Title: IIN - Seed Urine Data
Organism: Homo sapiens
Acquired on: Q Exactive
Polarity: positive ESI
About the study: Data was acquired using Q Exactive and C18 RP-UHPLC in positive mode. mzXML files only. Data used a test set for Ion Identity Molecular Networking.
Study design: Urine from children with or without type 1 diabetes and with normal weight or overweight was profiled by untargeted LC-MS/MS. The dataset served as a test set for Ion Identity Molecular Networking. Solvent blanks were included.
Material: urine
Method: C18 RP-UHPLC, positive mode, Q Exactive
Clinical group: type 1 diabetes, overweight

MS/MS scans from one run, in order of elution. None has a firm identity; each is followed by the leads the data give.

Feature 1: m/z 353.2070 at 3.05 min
60.0812 11 C3H10N+
84.0809 8 C5H10N+
85.0285 30 C4H5O2+
87.0442 9 C4H7O2+
103.0389 16 C4H7O3+
114.0662 51
128.0704 74 C6H10NO2+
130.0651 54 C9H8N+
131.0687 16
150.0913 54 C9H12NO+
176.0706 100 C10H10NO2+
177.0741 31
191.1069 7 C12H15O2+
249.0683 10
290.1745 19 C17H24NO3+
294.1331 7 C15H20NO5+
336.1803 32 C18H26NO5+
353.2072 32 C18H29N2O5+ precursor
What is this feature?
Best ion formula, uncertain: C18H29N2O5+. Confidence 0.86.
Candidates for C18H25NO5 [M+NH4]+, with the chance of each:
Senecionine, CC=C1CC(C)C(C)(O)C(=O)OCC2=CCN3CCC(OC1=O)C23 14%
Senecivernine, C=C1C(=O)OC2CCN3CC=C(COC(=O)C(C)(O)C(C)C1C)C23 9%
Dororenine, CC1=CC(=O)OC2CCN3CC=C(COC(=O)C(C)(O)C(C)C1)C23 4%
something else 73%

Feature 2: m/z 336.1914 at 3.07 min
85.0285 12 C4H5O2+
86.0965 64 C5H12N+
97.9914 13
114.0662 43 C4H8N3O+
120.0807 78 C8H10N+
142.0177 13
160.0281 17
184.0644 12
207.0806 58 C15H11O+
223.1079 13 C11H15N2O3+
225.0910 11 C15H13O2+
233.0957 35
233.1646 34 C14H21N2O+
249.0912 12
251.1066 100
277.0867 30
295.0961 63
336.1872 16
Best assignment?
The ion is C17H26N3O4+. Likely class: Polypeptides. Confidence 1.00.

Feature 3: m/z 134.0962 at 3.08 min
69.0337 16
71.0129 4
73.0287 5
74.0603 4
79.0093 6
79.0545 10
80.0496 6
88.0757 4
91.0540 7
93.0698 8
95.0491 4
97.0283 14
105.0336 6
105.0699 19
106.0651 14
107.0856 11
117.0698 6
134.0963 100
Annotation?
The ion is C9H12N+. Possibly formed in the source.

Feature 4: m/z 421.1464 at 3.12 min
93.0698 3 C7H9+
107.0854 5 C8H11+
119.0103 3 C5H4NaO2+
121.1012 5 C9H13+
133.1012 3 C10H13+
149.1325 4 C11H17+
163.1484 4 C12H19+
170.0602 4
191.1430 10 C13H19O+
209.1535 4 C13H21O2+
227.1641 11 C13H23O3+
244.1362 11
245.1149 23 C13H18NaO3+
287.1237 4
323.1254 3
341.1364 7 C18H22NaO5+
403.1363 12 C19H24NaO8+
421.1467 100 C19H26NaO9+ precursor
Identity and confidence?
Best ion formula, uncertain: C19H26NaO9+. Confidence 0.70.
Candidates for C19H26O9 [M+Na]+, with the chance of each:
COc1ccc(CCC(=O)C(C)COC2OC(C(=O)O)C(O)C(O)C2O)cc1 5%
COc1ccc(CC(OC2OC(C(=O)O)C(O)C(O)C2O)C(=O)C(C)C)cc1 5%
COc1ccc(CCC(=O)C(C)(C)OC2OC(C(=O)O)C(O)C(O)C2O)cc1 3%
something else 87%

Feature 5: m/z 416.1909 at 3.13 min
85.0284 3
119.0854 4 C9H11+
141.0180 5 C6H5O4+
147.0803 2
159.1168 100 C12H15+
160.1201 6
163.0751 3
171.1165 3
199.1116 8 C14H15O+
201.1272 4
205.1222 11 C13H17O2+
227.1065 3
253.1222 2
271.1325 3
281.1166 4 C18H17O3+
299.1269 4
363.1437 24 C19H23O7+
364.1472 2
What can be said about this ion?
Ion C19H30NO9+, likely [M+NH4]+ of C19H26O9; structure open. This scan alone may not settle the call. Confidence 0.89.

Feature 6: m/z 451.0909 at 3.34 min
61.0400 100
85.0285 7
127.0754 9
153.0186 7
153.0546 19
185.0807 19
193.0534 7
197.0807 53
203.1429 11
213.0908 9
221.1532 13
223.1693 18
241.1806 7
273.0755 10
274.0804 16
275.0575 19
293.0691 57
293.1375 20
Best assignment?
Small ions: 153.0546 C8H9O3+, 127.0754 C7H11O2+, 85.0285 C4H5O2+.

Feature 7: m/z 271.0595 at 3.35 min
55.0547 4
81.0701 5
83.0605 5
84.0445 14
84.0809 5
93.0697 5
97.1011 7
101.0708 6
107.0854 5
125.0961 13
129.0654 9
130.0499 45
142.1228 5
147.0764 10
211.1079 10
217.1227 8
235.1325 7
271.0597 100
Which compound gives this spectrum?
Small ions: 147.0764 C5H11N2O3+, 130.0499 C5H8NO3+, 129.0654 C5H9N2O2+, 101.0708 C4H9N2O+, 93.0697 C7H9+, 84.0809 C5H10N+, 84.0445 C4H6NO+, 83.0605 C4H7N2+, 81.0701 C6H9+, 55.0547 C4H7+.

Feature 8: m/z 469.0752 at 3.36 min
61.0401 10
81.0698 8 C6H9+
93.0698 7 C7H9+
95.0856 8 C7H11+
111.0804 8 C7H11O+
114.0662 22
123.1161 6
135.1170 6
139.0753 26 C8H11O2+
161.1331 6
176.1075 6
221.1297 5
221.1532 17
233.1194 5
293.0417 100 C15H10NaO5+
293.1380 8
293.1709 27
469.0755 42 C21H18NaO11+ precursor
Identity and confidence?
Best ion formula, uncertain: C21H18NaO11+. This ion alone may not settle the call. Confidence 0.67.
